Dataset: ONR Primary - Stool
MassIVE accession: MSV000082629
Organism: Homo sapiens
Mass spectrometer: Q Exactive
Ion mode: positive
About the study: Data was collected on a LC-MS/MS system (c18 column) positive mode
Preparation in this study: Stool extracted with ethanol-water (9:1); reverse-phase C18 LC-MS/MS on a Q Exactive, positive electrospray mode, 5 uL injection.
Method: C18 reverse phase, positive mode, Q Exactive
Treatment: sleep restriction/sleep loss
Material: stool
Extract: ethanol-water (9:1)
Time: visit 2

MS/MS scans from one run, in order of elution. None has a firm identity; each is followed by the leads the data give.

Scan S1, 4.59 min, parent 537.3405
**+++ (> 30 %)** 81.0701 / 93.0699 / 95.0855 / 97.0647 / 97.1013 / 107.0855 / 125.0961 / 227.1276 / 275.2008 / 537.3349
Call: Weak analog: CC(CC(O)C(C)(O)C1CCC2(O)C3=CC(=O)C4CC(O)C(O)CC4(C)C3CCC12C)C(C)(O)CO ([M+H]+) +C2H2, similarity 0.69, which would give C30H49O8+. Formula candidates: C30H49O8+ 0.74. Assuming C30H49O8+: main product ions: 125.0961 C8H13O+, 97.0647 C6H9O+.

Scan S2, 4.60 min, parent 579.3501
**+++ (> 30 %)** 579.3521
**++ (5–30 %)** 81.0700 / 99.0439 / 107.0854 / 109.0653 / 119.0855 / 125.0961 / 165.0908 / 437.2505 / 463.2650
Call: Formula candidates: C30H52NaO9+ 0.21. Fragments with one fitting formula: 125.0961 C8H13O+, 119.0855 C9H11+, 109.0653 C7H9O+, 107.0854 C8H11+, 81.0700 C6H9+.

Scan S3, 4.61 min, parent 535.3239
**+++ (> 30 %)** 107.0858 / 535.3177
**++ (5–30 %)** 81.0700 / 95.0854 / 121.1011 / 123.0804 / 125.0961 / 127.1116 / 149.0963 / 309.1655
Call: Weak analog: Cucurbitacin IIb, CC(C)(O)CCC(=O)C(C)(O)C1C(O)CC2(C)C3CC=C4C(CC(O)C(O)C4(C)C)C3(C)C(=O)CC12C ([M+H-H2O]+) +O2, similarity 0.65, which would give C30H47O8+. Formula candidates: C28H48NaO8+ 0.18. Fragments with one fitting formula: 149.0963 C10H13O+, 125.0961 C8H13O+, 123.0804 C8H11O+, 107.0858 C8H11+, 95.0854 C7H11+.

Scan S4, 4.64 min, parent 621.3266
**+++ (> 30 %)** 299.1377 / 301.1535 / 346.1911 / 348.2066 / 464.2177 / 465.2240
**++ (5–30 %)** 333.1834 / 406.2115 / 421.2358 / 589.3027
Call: Fragment formulas: 589.3027 C33H41N4O6+, 464.2177 C26H30N3O5+, 406.2115 C24H28N3O3+, 348.2066 C22H26N3O+, 346.1911 C22H24N3O+, 301.1535 C17H21N2O3+. Ion C34H45N4O7+, likely [M+H]+ of C34H44N4O7; structure open. Estimated probability 0.74.

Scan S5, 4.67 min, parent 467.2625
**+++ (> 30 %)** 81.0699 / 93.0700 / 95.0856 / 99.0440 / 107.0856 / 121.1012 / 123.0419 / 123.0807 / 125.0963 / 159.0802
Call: Fragments with one fitting formula: 125.0963 C8H13O+, 123.0807 C8H11O+, 107.0856 C8H11+, 99.0440 C5H7O2+, 81.0699 C6H9+.

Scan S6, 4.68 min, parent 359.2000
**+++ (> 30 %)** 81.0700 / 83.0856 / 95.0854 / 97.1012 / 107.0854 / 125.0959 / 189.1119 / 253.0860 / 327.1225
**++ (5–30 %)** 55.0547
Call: Fragments with one fitting formula: 125.0959 C8H13O+, 107.0854 C8H11+, 97.1012 C7H13+, 95.0854 C7H11+, 83.0856 C6H11+.

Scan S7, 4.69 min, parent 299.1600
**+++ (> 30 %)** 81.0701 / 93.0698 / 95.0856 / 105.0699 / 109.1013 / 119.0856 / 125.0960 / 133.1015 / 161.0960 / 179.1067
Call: Fragments with one fitting formula: 133.1015 C10H13+, 125.0960 C8H13O+, 119.0856 C9H11+, 95.0856 C7H11+, 81.0701 C6H9+.

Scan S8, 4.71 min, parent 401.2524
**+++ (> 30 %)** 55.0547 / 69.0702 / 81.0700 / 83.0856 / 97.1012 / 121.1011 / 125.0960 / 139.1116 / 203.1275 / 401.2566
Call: Ion C21H37O7+, likely [M+H]+ of C21H36O7; structure open. A better scan would help confirm this. Estimated probability 0.72.

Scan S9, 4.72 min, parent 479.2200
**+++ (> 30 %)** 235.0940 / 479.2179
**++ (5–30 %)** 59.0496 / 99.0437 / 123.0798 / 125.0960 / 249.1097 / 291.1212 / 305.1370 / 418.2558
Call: Fragments with one fitting formula: 125.0960 C8H13O+, 99.0437 C5H7O2+, 59.0496 C3H7O+.

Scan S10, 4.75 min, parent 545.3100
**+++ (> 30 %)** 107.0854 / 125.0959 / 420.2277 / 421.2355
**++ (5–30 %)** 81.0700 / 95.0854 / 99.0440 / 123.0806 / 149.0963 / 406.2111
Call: Fragment formulas: 125.0959 C8H13O+, 123.0806 C8H11O+, 107.0854 C8H11+, 81.0700 C6H9+. Ion formula probably C31H45O8+. Estimated probability 0.58.

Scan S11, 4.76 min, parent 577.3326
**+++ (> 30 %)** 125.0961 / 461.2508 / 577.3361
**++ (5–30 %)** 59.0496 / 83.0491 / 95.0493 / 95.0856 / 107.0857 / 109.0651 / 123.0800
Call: Fragments with one fitting formula: 125.0961 C8H13O+, 123.0800 C8H11O+, 107.0857 C8H11+, 95.0856 C7H11+, 95.0493 C6H7O+.

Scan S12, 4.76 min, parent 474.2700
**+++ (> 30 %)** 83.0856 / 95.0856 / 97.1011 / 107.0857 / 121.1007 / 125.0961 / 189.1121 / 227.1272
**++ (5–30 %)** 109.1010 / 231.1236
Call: Ion formula probably C23H40NO9+. Another ion of the same compound would help confirm this. Estimated probability 0.65.

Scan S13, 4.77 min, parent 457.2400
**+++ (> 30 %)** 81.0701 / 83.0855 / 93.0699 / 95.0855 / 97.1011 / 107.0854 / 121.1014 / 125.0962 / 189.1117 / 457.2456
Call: Main product ions: 125.0962 C8H13O+, 107.0854 C8H11+, 97.1011 C7H13+, 93.0699 C7H9+, 83.0855 C6H11+, 81.0701 C6H9+. Ion formula probably C23H37O9+. Estimated probability 0.56.

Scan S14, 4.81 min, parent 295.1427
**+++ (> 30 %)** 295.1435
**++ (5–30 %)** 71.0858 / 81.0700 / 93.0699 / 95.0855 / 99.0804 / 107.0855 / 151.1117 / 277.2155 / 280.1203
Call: Fragments with one fitting formula: 151.1117 C10H15O+, 107.0855 C8H11+, 99.0804 C6H11O+, 81.0700 C6H9+, 71.0858 C5H11+.

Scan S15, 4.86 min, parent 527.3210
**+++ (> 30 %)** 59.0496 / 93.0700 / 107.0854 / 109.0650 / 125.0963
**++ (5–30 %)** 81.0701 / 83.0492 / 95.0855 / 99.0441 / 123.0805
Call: Peaks explained: 125.0963 C8H13O+, 59.0496 C3H7O+. Ion formula probably C28H47O9+. Estimated probability 0.81.

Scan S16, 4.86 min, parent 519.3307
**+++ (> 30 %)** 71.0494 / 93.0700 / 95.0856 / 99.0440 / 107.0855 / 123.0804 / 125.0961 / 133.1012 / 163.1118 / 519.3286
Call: Ion formula C30H47O7+; adduct and structure open. A better scan would help confirm this. Estimated probability 0.91.
Structure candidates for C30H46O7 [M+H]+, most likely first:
- Cucurbitacin F, CC(C)(O)C=CC(=O)C(C)(O)C1C(O)CC2(C)C3CC=C4C(CC(O)C(O)C4(C)C)C3(C)C(=O)CC12C: 22%
- Saponaceolide A, C=C1CCC(CCC2CCC3(OC2)OC2(O)CCC3(C)OC2(C)C)C(C)(C)C1CC=C1C(=O)OCC1O: 4%
- not listed: 74%

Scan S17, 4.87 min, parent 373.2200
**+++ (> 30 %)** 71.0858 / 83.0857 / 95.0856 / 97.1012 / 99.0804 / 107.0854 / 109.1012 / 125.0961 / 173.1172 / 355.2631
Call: Fragments with one fitting formula: 173.1172 C9H17O3+, 109.1012 C8H13+, 107.0854 C8H11+, 99.0804 C6H11O+, 71.0858 C5H11+.

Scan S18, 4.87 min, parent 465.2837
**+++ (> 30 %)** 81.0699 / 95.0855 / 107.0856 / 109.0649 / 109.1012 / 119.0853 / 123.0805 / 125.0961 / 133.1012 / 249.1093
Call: Fragments with one fitting formula: 133.1012 C10H13+, 125.0961 C8H13O+, 107.0856 C8H11+, 95.0855 C7H11+, 81.0699 C6H9+.

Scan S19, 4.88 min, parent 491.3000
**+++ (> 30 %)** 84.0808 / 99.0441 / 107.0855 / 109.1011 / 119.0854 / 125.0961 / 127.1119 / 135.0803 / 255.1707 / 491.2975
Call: Fragments with one fitting formula: 135.0803 C9H11O+, 125.0961 C8H13O+, 107.0855 C8H11+, 99.0441 C5H7O2+, 84.0808 C5H10N+. Possible markers: 84.0808 (lysine or pipecolate immonium).

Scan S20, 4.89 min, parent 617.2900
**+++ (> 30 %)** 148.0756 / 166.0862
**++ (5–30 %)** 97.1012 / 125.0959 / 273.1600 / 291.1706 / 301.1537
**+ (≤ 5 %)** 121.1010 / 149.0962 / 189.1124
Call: Formula candidates: C28H45N2O13+ 0.17. Fragments with one fitting formula: 125.0959 C8H13O+, 97.1012 C7H13+.

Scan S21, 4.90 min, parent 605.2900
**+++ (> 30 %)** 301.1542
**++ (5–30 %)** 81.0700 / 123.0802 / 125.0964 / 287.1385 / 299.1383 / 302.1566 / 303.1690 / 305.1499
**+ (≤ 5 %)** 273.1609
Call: Fragments with one fitting formula: 125.0964 C8H13O+, 123.0802 C8H11O+, 81.0700 C6H9+.

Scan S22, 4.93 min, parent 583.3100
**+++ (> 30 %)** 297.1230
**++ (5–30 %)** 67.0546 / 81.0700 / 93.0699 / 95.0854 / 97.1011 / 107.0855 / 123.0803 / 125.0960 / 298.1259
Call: Fragments with one fitting formula: 125.0960 C8H13O+, 107.0855 C8H11+, 97.1011 C7H13+, 93.0699 C7H9+, 81.0700 C6H9+.

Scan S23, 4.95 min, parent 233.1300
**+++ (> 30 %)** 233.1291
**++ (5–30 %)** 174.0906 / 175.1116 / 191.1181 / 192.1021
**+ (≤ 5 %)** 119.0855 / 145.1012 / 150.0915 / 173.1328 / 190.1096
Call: Fragments with one fitting formula: 150.0915 C9H12NO+, 145.1012 C11H13+, 119.0855 C9H11+.

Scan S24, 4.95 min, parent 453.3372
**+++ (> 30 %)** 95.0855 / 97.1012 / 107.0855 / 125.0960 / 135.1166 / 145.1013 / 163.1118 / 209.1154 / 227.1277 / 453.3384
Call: Ion formula probably C30H45O3+. Estimated probability 0.81.

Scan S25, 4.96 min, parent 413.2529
**+++ (> 30 %)** 81.0700 / 83.0856 / 97.1012 / 107.0855 / 123.1168 / 125.0961 / 133.1011 / 187.1328 / 189.1121 / 413.2567
Call: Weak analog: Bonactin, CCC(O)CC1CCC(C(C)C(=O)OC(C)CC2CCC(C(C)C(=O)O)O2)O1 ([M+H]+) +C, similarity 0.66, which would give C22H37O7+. Formula candidates: C22H37O7+ 0.90. Assuming C22H37O7+: assigned ions: 189.1121 C9H17O4+, 125.0961 C8H13O+, 123.1168 C9H15+, 97.1012 C7H13+, 83.0856 C6H11+, 81.0700 C6H9+.

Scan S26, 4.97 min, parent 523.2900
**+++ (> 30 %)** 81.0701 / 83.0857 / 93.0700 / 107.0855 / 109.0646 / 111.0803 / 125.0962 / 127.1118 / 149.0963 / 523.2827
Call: Formula candidates: C28H43O9+ 0.83; C29H47O4S2+ 0.10. Assuming C28H43O9+: fragments: 125.0962 C8H13O+, 107.0855 C8H11+, 93.0700 C7H9+.

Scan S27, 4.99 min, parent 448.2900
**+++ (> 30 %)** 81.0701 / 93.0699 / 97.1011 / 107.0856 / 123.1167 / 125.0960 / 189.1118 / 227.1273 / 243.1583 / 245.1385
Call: Peaks explained: 245.1385 C12H21O5+, 227.1273 C12H19O4+. Ion formula probably C22H42NO8+.

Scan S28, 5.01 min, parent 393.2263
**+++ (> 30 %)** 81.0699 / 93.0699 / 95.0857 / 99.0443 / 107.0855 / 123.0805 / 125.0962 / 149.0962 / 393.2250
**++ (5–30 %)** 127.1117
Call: Fragments: 125.0962 C8H13O+, 107.0855 C8H11+, 99.0443 C5H7O2+. Ion formula probably C20H34NaO6+. Estimated probability 0.78.

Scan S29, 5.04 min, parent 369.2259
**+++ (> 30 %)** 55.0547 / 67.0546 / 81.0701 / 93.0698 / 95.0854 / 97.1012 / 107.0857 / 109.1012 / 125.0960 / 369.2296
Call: Formula candidates: C20H33O6+ 0.71. Assuming C20H33O6+: main product ions: 125.0960 C8H13O+, 97.1012 C7H13+, 95.0854 C7H11+.

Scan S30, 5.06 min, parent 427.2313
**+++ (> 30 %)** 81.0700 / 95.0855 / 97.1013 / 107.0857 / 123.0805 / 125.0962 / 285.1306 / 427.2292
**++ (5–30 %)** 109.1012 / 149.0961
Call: Fragments with one fitting formula: 125.0962 C8H13O+, 123.0805 C8H11O+, 107.0857 C8H11+, 95.0855 C7H11+, 81.0700 C6H9+.

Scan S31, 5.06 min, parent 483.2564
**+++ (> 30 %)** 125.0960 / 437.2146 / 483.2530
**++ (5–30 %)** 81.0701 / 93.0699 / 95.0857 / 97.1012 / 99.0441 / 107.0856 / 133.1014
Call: Formula candidates: C23H40NaO9+ 0.13. Precursor loses C2H6O to 437.2146. Fragments with one fitting formula: 125.0960 C8H13O+, 107.0856 C8H11+, 97.1012 C7H13+, 95.0857 C7H11+, 81.0701 C6H9+.

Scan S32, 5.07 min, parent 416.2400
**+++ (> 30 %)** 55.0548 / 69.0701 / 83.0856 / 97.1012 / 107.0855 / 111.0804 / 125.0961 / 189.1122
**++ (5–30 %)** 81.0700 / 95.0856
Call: Fragments with one fitting formula: 125.0961 C8H13O+, 107.0855 C8H11+, 97.1012 C7H13+, 83.0856 C6H11+, 55.0548 C4H7+.

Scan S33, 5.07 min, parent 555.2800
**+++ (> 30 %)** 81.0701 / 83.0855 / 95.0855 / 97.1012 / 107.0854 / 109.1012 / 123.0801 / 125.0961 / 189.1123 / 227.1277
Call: Formula candidates: C28H43O11+ 0.58. Top candidate: [M+H]+ of C28H42O11. Assuming C28H43O11+: fragment formulas: 227.1277 C12H19O4+, 125.0961 C8H13O+, 97.1012 C7H13+, 95.0855 C7H11+, 83.0855 C6H11+, 81.0701 C6H9+.

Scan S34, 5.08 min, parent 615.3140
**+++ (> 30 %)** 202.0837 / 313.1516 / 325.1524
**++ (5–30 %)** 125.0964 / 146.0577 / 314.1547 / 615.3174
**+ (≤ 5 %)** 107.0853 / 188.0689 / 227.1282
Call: Fragment formulas: 325.1524 C17H22N2NaO3+, 202.0837 C10H13NNaO2+, 188.0689 C9H11NNaO2+, 146.0577 C7H9NNaO+, 125.0964 C8H13O+, 107.0853 C8H11+. Likely Urobilinogen, CCC1=C(C)C(Cc2[nH]c(Cc3[nH]c(CC4NC(=O)C(C)=C4CC)c(C)c3CCC(=O)O)c(CCC(=O)O)c2C)NC1=O (C33H44N4O6, [M+Na]+). Class: Tetrapyrroles and derivatives. Estimated probability 0.72.
Structure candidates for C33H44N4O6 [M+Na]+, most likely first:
- Urobilinogen, CCC1=C(C)C(Cc2[nH]c(Cc3[nH]c(CC4NC(=O)C(C)=C4CC)c(C)c3CCC(=O)O)c(CCC(=O)O)c2C)NC1=O: 72%
- CCC1=C(C)C(Cc2[nH]c(Cc3[nH]c(CC4NC(=O)C(CC)=C4C)c(C)c3CCC(=O)O)c(CCC(=O)O)c2C)NC1=O: 8%
- not listed: 20%
